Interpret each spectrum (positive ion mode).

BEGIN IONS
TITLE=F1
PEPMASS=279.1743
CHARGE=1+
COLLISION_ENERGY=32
167.085 26 C13H11+
169.101 28 C13H13+
181.101 46 C14H13+
183.117 30 C14H15+
193.101 23 C15H13+
195.117 67 C15H15+
197.133 61 C15H17+
205.102 28 C16H13+
209.133 25 C16H17+
219.117 38 C17H15+
221.133 31 C17H17+
223.111 71 C16H15O+
235.149 65 C18H19+
237.126 33
237.165 33
251.185 49
261.164 132 C20H21+
279.174 999 C20H23O+ precursor
END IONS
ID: A weak lead: FA 20:8, C20H24O2, [M+H-H2O]+. Elutes at 9.3 min.

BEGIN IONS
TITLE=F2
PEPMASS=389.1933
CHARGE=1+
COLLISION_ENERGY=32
301.143 10 C18H21O4+
371.182 54 C20H28NaO5+
375.175 24
389.193 999 C20H30NaO6+ precursor
END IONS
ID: C20H30NaO6+; most likely C20H30O6 as [M+Na]+. No structure assigned. Elutes at 9.3 min.
Ranked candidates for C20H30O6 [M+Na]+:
0.08 CC(C)C(=O)C1=C(O)C2(O)C(CC3C(C)(C)C(C(C)(C)O)CC32O)C1=O
0.92 not listed

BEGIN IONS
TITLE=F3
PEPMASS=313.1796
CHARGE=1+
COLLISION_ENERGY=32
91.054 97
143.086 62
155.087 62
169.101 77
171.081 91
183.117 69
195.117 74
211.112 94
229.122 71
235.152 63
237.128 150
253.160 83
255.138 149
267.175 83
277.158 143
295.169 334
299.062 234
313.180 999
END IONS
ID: Neutral losses: H2O to 295.169, 2 H2O to 277.158, CH2O2 to 267.175. Small ions: 143.086 C11H11+, 91.054 C7H7+. Possible markers: 91.054 (benzyl or tropylium). No formula scored well. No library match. Elutes at 9.3 min.

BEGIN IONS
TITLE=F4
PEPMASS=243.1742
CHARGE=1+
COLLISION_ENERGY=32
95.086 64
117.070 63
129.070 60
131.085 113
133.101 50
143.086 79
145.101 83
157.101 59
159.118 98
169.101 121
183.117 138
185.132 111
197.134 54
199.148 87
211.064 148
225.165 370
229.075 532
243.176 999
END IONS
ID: Neutral losses: H2O to 225.165, C2H6O to 197.134. Small ions: 169.101 C13H13+, 157.101 C12H13+, 145.101 C11H13+, 143.086 C11H11+, 133.101 C10H13+, 131.085 C10H11+, 129.070 C10H9+, 117.070 C9H9+, 95.086 C7H11+. No formula scored well. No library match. Elutes at 9.4 min.

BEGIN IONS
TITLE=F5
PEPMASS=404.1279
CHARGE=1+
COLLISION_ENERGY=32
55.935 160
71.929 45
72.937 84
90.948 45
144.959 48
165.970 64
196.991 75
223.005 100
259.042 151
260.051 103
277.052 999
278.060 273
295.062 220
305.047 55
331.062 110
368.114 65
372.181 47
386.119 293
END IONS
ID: Probably not a sample metabolite as such: iron adduct ion, FeC17H31NO4Cl+. Elutes at 9.4 min.

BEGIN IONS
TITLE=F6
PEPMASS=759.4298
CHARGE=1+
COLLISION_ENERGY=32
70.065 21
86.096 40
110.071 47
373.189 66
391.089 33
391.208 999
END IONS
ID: Ion formula probably C40H64NaO12+. This ion alone may not settle the call. Elutes at 9.4 min.

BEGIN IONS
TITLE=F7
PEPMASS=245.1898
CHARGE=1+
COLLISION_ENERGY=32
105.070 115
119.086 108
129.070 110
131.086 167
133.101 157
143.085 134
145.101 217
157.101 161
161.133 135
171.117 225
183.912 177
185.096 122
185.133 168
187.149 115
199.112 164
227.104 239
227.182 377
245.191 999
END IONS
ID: Small ions: 171.117 C13H15+, 161.133 C12H17+, 157.101 C12H13+, 145.101 C11H13+, 143.085 C11H11+, 133.101 C10H13+, 131.086 C10H11+, 129.070 C10H9+, 119.086 C9H11+, 105.070 C8H9+. No formula scored well. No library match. Elutes at 9.4 min.

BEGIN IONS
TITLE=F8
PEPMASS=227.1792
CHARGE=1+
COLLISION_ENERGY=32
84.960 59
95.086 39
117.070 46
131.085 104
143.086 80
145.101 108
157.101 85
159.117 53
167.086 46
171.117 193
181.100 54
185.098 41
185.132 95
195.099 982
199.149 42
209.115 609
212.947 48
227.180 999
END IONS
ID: Ion formula C17H23+; adduct and structure open. A better scan would help confirm this. The spectrum may be mixed. Elutes at 9.4 min.

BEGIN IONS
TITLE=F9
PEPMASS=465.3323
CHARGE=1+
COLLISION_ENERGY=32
81.070 162 C6H9+
84.081 712 C5H10N+
86.097 209 C5H12N+
119.086 139 C9H11+
138.091 700 C8H12NO+
139.095 261
156.102 209 C8H14NO2+
157.104 125
184.097 999 C9H14NO3+
185.099 511
222.150 125
262.187 123
320.221 155
336.254 379 C20H34NO3+
349.224 344 C20H31NO4+•
420.311 469 C25H42NO4+
421.345 284
447.295 878
END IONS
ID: Ion formula probably C26H45N2O5+. A better scan would help confirm this. The spectrum may be mixed. Elutes at 9.4 min.

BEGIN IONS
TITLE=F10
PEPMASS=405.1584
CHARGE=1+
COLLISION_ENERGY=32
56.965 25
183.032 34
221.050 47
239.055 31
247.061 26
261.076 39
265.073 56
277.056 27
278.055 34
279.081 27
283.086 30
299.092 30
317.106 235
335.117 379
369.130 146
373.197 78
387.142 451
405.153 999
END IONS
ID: Probably not a sample metabolite as such: iron adduct ion, FeC14H36NO6Cl+. A better scan would help confirm this. Elutes at 9.4 min.

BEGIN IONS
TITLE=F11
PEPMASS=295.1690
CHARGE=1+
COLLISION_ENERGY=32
85.065 53 C5H9O+
153.042 47
169.101 41 C13H13+
190.874 40
193.103 49
197.097 44 C14H13O+
208.884 67
211.113 72
219.118 59 C17H15+
235.156 57
236.879 46
237.127 198 C17H17O+
249.165 51 C19H21+
250.895 48
253.160 47
259.146 100
277.159 210 C20H21O+
295.170 999 C20H23O2+ precursor
END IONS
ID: Ion formula probably C20H23O2+. Elutes at 9.4 min.

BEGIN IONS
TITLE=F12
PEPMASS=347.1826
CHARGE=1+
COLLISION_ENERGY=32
223.143 12
300.989 9
311.164 11
329.172 64 C18H26NaO4+
347.182 999 C18H28NaO5+ precursor
END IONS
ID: Ion formula probably C18H28NaO5+. A better scan would help confirm this. Elutes at 9.4 min.
Ranked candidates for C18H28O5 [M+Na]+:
0.12 CCC1C(=O)CC(O)C1C=CC(O)CC=CCCCCC(=O)O
0.04 CCC1C(O)CC(=O)C1C=CC(O)CC=CCCCCC(=O)O
0.03 CCC=CCC1C(O)CC(=O)C1C=CC(O)CCCCC(=O)O
0.81 not listed

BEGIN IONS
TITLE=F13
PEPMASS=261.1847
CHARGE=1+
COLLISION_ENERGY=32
81.070 87 C6H9+
95.086 114 C7H11+
105.070 108 C8H9+
119.086 186 C9H11+
121.102 86 C9H13+
131.085 106 C10H11+
133.101 152 C10H13+
145.101 110 C11H13+
147.117 97 C11H15+
149.097 74 C10H13O+
159.117 130 C12H15+
185.132 77 C14H17+
201.167 98
225.165 126
229.078 90
243.176 199
247.047 236
261.185 999 C17H25O2+ precursor
END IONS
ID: Ion formula C17H25O2+; adduct and structure open. Elutes at 9.4 min.

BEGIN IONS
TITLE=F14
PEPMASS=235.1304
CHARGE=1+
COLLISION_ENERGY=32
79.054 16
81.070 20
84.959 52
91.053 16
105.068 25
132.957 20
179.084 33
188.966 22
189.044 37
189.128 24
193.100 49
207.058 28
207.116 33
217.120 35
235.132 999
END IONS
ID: Ion formula probably C12H20NaO3+. A better scan would help confirm this. Elutes at 9.4 min.

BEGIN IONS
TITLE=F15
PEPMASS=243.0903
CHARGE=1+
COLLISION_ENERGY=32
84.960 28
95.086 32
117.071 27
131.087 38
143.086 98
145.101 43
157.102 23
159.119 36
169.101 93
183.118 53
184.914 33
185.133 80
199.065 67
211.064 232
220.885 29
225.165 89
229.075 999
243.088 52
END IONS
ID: Reads as metal adduct ion. A better scan would help confirm this. Elutes at 9.4 min.

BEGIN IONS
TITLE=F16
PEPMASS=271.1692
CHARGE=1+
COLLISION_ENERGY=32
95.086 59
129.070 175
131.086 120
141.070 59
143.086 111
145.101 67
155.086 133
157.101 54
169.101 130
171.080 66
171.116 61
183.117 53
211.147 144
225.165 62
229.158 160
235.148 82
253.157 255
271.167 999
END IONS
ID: Neutral losses: 2 H2O to 235.148, C2H2O to 229.158, CH2O2 to 225.165, C2H4O2 to 211.147. Small ions: 171.116 C13H15+, 169.101 C13H13+, 155.086 C12H11+, 145.101 C11H13+, 141.070 C11H9+, 131.086 C10H11+, 129.070 C10H9+, 95.086 C7H11+. No formula scored well. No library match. Elutes at 9.4 min.

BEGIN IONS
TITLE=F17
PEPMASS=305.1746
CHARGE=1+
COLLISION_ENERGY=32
69.070 283 C5H9+
117.070 309 C9H9+
119.086 279 C9H11+
129.070 296 C10H9+
131.085 597 C10H11+
145.103 404
149.097 309 C10H13O+
159.117 321 C12H15+
173.097 369 C12H13O+
185.096 300 C13H13O+
201.128 346 C14H17O+
202.874 371
218.869 999
220.885 695
241.159 769 C17H21O+
259.169 436 C17H23O2+
269.151 978
287.158 810
END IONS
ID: Ion formula C18H25O4+; adduct and structure open. Elutes at 9.4 min.

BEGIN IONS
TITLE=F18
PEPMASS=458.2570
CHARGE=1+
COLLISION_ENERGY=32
68.910 116
75.926 94
88.040 131 C3H6NO2+
89.060 214
102.037 116 C4H8NS+
131.085 149 C10H11+
132.012 119 C4H6NO2S+
145.102 140 C11H13+
148.043 385 C5H10NO2S+
158.138 108
275.201 120 C18H27O2+
301.217 553 C20H29O2+
405.138 217
440.244 213
458.258 999 C23H40NO6S+ precursor
END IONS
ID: Ion formula C23H40NO6S+; adduct and structure open. A better scan would help confirm this. Elutes at 9.4 min.

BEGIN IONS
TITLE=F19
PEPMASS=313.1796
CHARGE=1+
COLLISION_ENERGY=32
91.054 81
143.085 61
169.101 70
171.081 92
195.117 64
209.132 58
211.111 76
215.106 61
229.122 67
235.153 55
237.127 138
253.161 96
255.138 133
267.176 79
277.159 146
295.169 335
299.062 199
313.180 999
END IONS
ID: Neutral losses: H2O to 295.169, 2 H2O to 277.159. Small ions: 169.101 C13H13+, 143.085 C11H11+, 91.054 C7H7+. Possible markers: 91.054 (benzyl or tropylium). No formula scored well. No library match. Elutes at 9.4 min.

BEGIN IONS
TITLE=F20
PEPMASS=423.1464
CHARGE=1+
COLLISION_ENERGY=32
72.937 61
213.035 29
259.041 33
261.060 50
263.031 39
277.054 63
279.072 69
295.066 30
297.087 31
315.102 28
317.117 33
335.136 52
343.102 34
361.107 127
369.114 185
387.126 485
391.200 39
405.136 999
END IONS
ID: Neutral losses: H2O to 405.136, 2 H2O to 387.126. Formula candidates: C19H21F2N4O5+ (92% of fragment height). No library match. Elutes at 9.4 min.

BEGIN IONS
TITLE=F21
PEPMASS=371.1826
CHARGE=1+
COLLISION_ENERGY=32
79.054 7 C6H7+
81.071 6 C6H9+
89.060 36
133.086 22
137.059 6
177.113 9
301.142 61 C16H22NaO4+
313.169 7
347.173 6
347.681 6
371.183 999 C20H28NaO5+ precursor
END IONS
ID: Ion formula probably C20H28NaO5+. Elutes at 9.4 min.

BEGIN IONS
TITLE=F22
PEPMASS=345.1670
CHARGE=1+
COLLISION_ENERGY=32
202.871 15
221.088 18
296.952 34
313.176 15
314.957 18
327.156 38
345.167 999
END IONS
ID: [M+Na]+ of C18H26O5; best candidate, uncertain: Zeranol, CC1CCCC(O)CCCCCc2cc(O)cc(O)c2C(=O)O1. Elutes at 9.4 min.

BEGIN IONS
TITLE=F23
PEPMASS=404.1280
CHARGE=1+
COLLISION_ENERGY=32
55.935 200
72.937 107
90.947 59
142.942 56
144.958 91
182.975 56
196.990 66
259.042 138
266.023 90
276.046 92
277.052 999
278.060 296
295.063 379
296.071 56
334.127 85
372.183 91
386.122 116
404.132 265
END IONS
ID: Probably not a sample metabolite as such: iron adduct ion, FeC12H32N2O7S+. Elutes at 9.4 min.

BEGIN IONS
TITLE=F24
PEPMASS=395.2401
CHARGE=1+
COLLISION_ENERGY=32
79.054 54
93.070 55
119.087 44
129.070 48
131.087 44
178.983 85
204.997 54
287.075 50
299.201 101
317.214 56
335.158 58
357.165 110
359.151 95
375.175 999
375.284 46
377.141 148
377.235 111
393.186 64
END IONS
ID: Small ions: 93.070 C7H9+, 79.054 C6H7+. No formula scored well. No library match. The spectrum may be mixed. Elutes at 9.4 min.

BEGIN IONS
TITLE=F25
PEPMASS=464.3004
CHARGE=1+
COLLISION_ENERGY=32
51.940 26
81.070 82 C6H9+
99.081 35 C6H11O+
119.074 36 C8H9N+•
132.081 23 C9H10N+
165.077 55 C6H13O5+
176.145 41
221.142 42 C13H19NO2+•
222.150 46
233.144 32
302.215 57
348.217 248 C20H30NO4+
356.111 47
400.136 60
418.147 81
446.140 36
446.294 36
464.300 999 C26H42NO6+ precursor
END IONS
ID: Ion formula C26H42NO6+; adduct and structure open. A better scan would help confirm this. Elutes at 9.4 min.

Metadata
Mass spectrometer: Thermo Q Exactive HF-X Orbitrap
Run type: pooled QC
Sample metadata: material: Seminal plasma; chromatography: Reversed phase; Acquity UPLC HSS T3 C18 (100 x 2.1mm, 1.8um)
Study: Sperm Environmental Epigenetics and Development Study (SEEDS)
